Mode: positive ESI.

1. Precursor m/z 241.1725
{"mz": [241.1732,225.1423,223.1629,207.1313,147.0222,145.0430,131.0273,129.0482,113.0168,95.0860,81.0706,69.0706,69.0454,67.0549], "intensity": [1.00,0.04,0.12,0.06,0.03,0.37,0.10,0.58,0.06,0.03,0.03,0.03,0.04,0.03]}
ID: Precursor loses H2O to 223.1629. Small ions: 81.0706 C6H9+, 69.0454 C3H5N2+. Observed at 2.6 min.

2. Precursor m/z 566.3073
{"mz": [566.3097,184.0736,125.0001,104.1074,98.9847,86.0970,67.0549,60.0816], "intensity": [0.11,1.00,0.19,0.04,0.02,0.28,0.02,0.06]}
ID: Tentative composition C24H50NNaO10P+. This ion alone may not settle the call. Observed at 2.5 min.
Assigned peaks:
- 60.0816 C3H10N+
- 86.0970 C5H12N+
- 104.1074 C5H14NO+
- 566.3097 C24H50NNaO10P+ (precursor)

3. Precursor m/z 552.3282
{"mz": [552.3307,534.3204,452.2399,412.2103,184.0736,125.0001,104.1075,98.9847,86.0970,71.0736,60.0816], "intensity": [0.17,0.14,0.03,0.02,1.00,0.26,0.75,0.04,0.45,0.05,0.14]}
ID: Tentatively the lipid LPC 18:2;O2 (C26H50NO9P, [M+H]+). Observed at 2.6 min.
Assigned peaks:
- 60.0816 C3H10N+
- 86.0970 C5H12N+
- 104.1075 C5H14NO+
- 125.0001 C2H6O4P+
- 184.0736 C5H15NO4P+
- 534.3204 C26H49NO8P+
- 552.3307 C26H51NO9P+ (precursor)

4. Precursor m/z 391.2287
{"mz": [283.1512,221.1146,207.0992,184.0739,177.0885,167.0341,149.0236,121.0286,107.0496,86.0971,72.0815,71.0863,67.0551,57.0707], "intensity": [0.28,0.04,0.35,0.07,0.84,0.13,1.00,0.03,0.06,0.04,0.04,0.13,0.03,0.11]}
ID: Likely Hexa(methoxymethyl)melamine, COCN(COC)c1nc(N(COC)COC)nc(N(COC)COC)n1 (C15H30N6O6, [M+H]+). Observed at 2.6 min.
Assigned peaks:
- 57.0707 C4H9+
- 71.0863 C5H11+
- 107.0496 C7H7O+
- 149.0236 C8H5O3+
- 167.0341 C8H7O4+
Possible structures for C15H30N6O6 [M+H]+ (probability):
- 0.76 Hexa(methoxymethyl)melamine, COCN(COC)c1nc(N(COC)COC)nc(N(COC)COC)n1
- 0.24 not listed

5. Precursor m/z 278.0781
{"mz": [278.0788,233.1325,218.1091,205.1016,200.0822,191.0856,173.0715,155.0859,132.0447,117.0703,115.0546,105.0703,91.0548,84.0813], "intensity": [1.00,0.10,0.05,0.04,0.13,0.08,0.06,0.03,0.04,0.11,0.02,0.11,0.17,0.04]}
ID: Tentative composition C15H13NNaO3+. This ion alone may not settle the call. Observed at 2.6 min.
Assigned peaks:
- 91.0548 C7H7+
- 105.0703 C8H9+
- 115.0546 C9H7+
- 117.0703 C9H9+
- 132.0447 C8H6NO+
- 155.0859 C12H11+
- 191.0856 C15H11+
- 278.0788 C15H13NNaO3+ (precursor)

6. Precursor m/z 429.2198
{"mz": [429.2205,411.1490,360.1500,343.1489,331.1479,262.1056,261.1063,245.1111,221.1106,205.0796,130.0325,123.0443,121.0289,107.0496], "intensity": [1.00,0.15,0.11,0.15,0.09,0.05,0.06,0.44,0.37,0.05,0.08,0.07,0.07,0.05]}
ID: Small ions: 107.0496 C7H7O+. Observed at 2.6 min.

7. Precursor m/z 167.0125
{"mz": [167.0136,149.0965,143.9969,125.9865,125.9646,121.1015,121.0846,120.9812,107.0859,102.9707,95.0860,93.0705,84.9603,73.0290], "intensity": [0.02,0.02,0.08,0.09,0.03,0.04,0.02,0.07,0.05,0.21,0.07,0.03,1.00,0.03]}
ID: Reads as inorganic or metal-containing ion. Observed at 2.6 min.

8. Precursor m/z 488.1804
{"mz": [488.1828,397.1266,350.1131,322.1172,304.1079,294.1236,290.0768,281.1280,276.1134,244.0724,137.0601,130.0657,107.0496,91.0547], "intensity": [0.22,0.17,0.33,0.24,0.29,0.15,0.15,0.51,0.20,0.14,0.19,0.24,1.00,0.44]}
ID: Likely formula C27H25N3O6 ([M+H]+, ion C27H26N3O6+). Observed at 2.6 min.
Assigned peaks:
- 91.0547 C7H7+
- 107.0496 C7H7O+
- 130.0657 C9H8N+
- 137.0601 C8H9O2+
- 244.0724 C12H10N3O3+
- 276.1134 C17H14N3O+
- 281.1280 C14H19NO5+•
- 290.0768 C13H12N3O5+
- 294.1236 C17H16N3O2+
- 304.1079 C18H14N3O2+
- 322.1172 C15H18N2O6+•
- 350.1131 C19H16N3O4+
- 397.1266 C20H19N3O6+•
- 488.1828 C27H26N3O6+ (precursor)

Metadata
Mass spectrometer: Q Exactive Plus
Preparation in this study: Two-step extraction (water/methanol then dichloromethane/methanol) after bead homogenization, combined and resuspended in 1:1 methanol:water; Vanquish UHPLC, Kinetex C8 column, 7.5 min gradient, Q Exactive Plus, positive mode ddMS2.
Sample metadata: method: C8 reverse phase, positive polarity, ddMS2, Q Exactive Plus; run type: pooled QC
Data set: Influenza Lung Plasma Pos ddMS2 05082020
